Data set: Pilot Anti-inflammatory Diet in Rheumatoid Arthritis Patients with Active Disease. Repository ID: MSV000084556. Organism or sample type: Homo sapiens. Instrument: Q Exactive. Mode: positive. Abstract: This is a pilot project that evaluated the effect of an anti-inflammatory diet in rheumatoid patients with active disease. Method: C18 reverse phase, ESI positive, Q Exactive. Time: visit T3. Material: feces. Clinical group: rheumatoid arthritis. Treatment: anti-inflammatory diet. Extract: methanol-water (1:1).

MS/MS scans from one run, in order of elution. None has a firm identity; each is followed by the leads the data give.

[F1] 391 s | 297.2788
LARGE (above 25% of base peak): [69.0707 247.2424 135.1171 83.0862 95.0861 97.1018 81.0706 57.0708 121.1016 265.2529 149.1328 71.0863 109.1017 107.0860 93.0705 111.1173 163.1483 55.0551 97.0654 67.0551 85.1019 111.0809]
Neutral losses: CH4O to 265.2529. Peaks explained: 247.2424 C18H31+, 135.1171 C10H15+, 69.0707 C5H9+. Tentatively the lipid FA 18:1 methyl ester (C19H36O2, [M+H]+).

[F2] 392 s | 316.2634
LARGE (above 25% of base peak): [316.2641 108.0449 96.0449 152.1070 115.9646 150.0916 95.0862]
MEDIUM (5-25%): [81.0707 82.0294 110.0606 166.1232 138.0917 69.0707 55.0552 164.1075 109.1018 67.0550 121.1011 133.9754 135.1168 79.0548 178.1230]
Tentative composition C21H34NO+.

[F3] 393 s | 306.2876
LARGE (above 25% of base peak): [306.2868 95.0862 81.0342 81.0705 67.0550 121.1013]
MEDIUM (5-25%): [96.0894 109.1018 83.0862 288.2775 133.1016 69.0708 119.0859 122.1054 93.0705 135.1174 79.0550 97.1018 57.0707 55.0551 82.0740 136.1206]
Neutral losses: H2O to 288.2775. By mass alone: 95.0862 C7H11+, 83.0862 C6H11+, 81.0705 C6H9+, 81.0342 C5H5O+, 67.0550 C5H7+. No formula scored well. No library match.

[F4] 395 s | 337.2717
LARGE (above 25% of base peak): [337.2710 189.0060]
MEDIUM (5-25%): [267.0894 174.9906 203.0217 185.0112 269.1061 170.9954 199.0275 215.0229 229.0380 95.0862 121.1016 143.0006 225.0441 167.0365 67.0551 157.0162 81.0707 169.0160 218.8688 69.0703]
By mass alone: 121.1016 C9H13+, 95.0862 C7H11+, 81.0707 C6H9+, 69.0703 C5H9+, 67.0551 C5H7+. No formula scored well. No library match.

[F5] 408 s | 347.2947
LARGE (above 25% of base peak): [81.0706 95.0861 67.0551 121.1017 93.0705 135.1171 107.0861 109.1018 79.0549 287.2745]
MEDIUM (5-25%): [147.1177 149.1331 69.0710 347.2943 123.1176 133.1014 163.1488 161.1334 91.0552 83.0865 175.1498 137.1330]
Neutral losses: C2H4O2 to 287.2745. Likely the lipid FA 23:4 (C23H38O2, [M+H]+).

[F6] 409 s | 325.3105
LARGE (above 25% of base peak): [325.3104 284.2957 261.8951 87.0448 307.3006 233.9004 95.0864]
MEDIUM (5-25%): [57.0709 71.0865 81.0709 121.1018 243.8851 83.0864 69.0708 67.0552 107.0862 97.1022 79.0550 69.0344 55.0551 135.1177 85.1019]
Neutral losses: H2O to 307.3006. Ion formula C21H41O2+; adduct and structure open.

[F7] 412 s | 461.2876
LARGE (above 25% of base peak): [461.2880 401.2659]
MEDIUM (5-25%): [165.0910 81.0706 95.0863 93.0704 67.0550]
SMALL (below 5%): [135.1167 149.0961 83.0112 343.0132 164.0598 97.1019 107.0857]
C25H42NaO6+; most likely C25H42O6 as [M+Na]+. No structure assigned.

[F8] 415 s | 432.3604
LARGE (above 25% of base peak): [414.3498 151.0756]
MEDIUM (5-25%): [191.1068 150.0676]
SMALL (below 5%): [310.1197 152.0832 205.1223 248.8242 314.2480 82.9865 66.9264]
Neutral losses: H2O to 414.3498. Formula candidates: C26H46N3O2+ 0.55. The first would be C26H45N3O2 as [M+H]+. If C26H46N3O2+: peaks explained: 414.3498 C26H44N3O+, 191.1068 C12H15O2+, 151.0756 C9H11O2+, 150.0676 C7H8N3O+. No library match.

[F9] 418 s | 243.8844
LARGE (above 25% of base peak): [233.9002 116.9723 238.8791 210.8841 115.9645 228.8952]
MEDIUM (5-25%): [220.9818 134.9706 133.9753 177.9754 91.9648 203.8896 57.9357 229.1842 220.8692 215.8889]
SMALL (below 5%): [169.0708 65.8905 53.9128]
Likely inorganic or metal-containing ion.

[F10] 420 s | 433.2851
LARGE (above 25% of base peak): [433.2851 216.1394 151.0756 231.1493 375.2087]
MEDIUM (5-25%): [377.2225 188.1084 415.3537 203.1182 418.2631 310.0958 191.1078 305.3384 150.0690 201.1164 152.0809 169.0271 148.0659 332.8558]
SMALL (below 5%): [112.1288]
Neutral losses: C4H8 to 377.2225. [M+H]+ of C28H36N2O2, probably CCOc1ccc2c(c1)C(C)=CC(C)(C)N2c1cc(OCC)cc2c1NC(C)(C)C=C2C.
Candidates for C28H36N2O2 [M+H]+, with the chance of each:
- CCOc1ccc2c(c1)C(C)=CC(C)(C)N2c1cc(OCC)cc2c1NC(C)(C)C=C2C: 73%
- something else: 27%

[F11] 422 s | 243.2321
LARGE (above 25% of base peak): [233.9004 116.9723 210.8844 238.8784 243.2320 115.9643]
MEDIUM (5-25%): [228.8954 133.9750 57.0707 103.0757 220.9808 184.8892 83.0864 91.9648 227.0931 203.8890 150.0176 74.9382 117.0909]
Ion formula C15H31O2+; adduct and structure open. A better scan would help confirm this. Much of the strong signal is not assigned to this ion.

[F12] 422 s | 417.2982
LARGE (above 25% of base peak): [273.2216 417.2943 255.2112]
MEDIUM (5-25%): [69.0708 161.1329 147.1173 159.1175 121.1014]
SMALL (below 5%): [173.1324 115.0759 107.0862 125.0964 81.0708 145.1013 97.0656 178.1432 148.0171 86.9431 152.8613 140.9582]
By mass alone: 161.1329 C12H17+, 159.1175 C12H15+, 147.1173 C11H15+, 121.1014 C9H13+. Formula candidates: C24H42NaO4+ 0.14. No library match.

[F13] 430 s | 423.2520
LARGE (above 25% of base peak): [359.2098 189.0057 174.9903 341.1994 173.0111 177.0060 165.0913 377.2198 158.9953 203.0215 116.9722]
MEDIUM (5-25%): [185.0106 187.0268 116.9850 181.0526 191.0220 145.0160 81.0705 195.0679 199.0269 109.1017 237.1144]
By mass alone: 109.1017 C8H13+, 81.0705 C6H9+. No formula scored well. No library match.

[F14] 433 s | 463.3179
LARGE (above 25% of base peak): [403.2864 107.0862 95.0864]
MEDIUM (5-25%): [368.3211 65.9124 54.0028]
By mass alone: 107.0862 C8H11+, 95.0864 C7H11+. Formula candidates: C26H43N2O5+ 0.10. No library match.

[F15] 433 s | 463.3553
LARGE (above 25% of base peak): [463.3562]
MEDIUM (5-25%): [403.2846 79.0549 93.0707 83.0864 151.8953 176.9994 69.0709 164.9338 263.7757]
Ion formula C30H48NaO2+; adduct and structure open. This ion alone may not settle the call.
